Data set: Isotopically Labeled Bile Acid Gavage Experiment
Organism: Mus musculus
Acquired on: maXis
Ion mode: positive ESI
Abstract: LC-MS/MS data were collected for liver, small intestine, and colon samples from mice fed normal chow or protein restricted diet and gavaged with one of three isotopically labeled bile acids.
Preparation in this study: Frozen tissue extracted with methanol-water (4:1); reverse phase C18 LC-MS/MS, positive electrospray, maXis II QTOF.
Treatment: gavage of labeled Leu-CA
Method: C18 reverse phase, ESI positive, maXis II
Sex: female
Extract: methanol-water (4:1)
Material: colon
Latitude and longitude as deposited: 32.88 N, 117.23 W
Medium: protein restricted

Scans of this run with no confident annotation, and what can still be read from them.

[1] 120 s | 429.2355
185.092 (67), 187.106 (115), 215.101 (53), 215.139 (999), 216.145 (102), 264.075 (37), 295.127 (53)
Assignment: Best ion formula, uncertain: C19H33N4O7+. A better scan would help confirm this. Estimated probability 0.54.
Peak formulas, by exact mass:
  215.139 C10H19N2O3+
  185.092 C8H13N2O3+

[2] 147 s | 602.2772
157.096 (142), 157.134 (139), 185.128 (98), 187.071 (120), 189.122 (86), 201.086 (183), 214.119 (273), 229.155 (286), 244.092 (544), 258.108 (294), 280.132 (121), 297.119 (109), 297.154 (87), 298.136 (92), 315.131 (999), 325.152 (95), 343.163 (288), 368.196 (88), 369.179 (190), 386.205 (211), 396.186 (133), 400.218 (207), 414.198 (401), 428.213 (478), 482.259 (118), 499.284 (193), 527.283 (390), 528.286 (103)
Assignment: By mass alone: 157.134 C8H17N2O+.

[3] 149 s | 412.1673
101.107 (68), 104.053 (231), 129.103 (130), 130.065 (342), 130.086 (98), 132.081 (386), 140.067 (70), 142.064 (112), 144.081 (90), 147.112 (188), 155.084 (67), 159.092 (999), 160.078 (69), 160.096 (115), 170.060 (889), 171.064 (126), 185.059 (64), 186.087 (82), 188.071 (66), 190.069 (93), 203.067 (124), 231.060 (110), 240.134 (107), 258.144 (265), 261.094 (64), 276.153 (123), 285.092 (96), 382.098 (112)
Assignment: By mass alone: 159.092 C10H11N2+, 144.081 C10H10N+, 132.081 C9H10N+, 130.065 C9H8N+, 101.107 C5H13N2+.

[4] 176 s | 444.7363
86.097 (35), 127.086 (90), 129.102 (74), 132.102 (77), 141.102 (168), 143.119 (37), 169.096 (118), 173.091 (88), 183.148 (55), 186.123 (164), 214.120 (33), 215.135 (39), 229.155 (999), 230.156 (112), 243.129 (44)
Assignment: By mass alone: 141.102 C7H13N2O+, 132.102 C6H14NO2+.

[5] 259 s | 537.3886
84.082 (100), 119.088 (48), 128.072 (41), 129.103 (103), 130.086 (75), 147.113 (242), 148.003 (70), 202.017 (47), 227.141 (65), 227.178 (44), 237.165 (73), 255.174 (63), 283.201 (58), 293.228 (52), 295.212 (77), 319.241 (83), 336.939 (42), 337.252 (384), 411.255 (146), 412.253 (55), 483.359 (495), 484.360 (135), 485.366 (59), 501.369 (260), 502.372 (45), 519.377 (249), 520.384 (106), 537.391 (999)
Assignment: [M+H]+ of C30H52N2O6; best candidate, uncertain: Lys-CA, CC(CCC(=O)NC(CCCCN)C(=O)O)C1CCC2C3C(O)CC4CC(O)CCC4(C)C3CC(O)C12C. Estimated probability 0.54.
Peak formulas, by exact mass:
  537.391 C30H53N2O6+ precursor
  501.369 C30H49N2O4+ (loss of 2 H2O)
  483.359 C30H47N2O3+ (loss of 3 H2O)
  295.212 C14H31O6+
  293.228 C22H29+
  255.174 C18H23O+
  237.165 C18H21+
  147.113 C6H15N2O2+
  130.086 C6H12NO2+
  129.103 C6H13N2O+
  128.072 C6H10NO2+
  84.082 C5H10N+
Chance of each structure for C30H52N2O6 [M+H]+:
  Lys-CA, CC(CCC(=O)NC(CCCCN)C(=O)O)C1CCC2C3C(O)CC4CC(O)CCC4(C)C3CC(O)C12C, p=0.54
  not listed, p=0.46

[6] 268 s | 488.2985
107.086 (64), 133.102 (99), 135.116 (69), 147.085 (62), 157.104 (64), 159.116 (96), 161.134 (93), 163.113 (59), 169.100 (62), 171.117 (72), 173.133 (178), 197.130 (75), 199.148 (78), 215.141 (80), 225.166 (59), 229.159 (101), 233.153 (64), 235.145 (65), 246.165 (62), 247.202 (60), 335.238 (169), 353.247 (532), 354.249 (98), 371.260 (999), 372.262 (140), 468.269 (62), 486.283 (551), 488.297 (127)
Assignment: Best ion formula, uncertain: C26H43NNaO6+.

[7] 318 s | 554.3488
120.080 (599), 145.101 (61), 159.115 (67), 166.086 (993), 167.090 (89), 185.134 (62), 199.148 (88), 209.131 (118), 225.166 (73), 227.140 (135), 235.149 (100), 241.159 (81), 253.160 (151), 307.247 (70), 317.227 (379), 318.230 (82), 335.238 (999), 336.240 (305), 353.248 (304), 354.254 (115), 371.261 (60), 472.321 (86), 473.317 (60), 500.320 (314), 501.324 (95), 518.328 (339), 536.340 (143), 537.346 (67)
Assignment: Ion C33H48NO6+, likely [M+H]+ of C33H47NO6; structure open. Estimated probability 0.87.
Peak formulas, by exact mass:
  518.328 C33H44NO4+ (loss of 2 H2O)
  472.321 C32H42NO2+ (loss of CH6O4)
  353.248 C24H33O2+
  335.238 C24H31O+
  317.227 C24H29+
  241.159 C17H21O+
  199.148 C15H19+
  185.134 C14H17+
  166.086 C9H12NO2+
  145.101 C11H13+
Chance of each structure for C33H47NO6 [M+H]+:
  CC(CCC(=O)NC(Cc1ccccc1)C(=O)O)C1CCC2C3C(=O)CC4CC(O)CCC4(C)C3CC(O)C12C (in silico), p=0.20
  not listed, p=0.80

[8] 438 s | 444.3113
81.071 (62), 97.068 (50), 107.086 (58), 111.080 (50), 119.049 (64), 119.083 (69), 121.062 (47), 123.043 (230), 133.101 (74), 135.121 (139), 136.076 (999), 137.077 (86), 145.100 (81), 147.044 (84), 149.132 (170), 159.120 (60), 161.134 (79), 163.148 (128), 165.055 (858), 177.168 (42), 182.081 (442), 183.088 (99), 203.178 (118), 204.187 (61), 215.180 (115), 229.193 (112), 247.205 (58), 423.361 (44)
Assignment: Tentatively the lipid FA 18:2 amide of tyrosine (C27H41NO4, [M+H]+). Estimated probability 0.55.
Peak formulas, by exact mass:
  215.180 C16H23+
  182.081 C9H12NO3+
  165.055 C9H9O3+
  163.148 C12H19+
  147.044 C9H7O2+
  136.076 C8H10NO+
  133.101 C10H13+
  119.049 C8H7O+
  111.080 C7H11O+
  107.086 C8H11+

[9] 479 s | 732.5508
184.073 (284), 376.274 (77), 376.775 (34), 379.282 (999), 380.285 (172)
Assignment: Candidate ion formulas, none certain: C38H80NNaO8P+ 0.16.
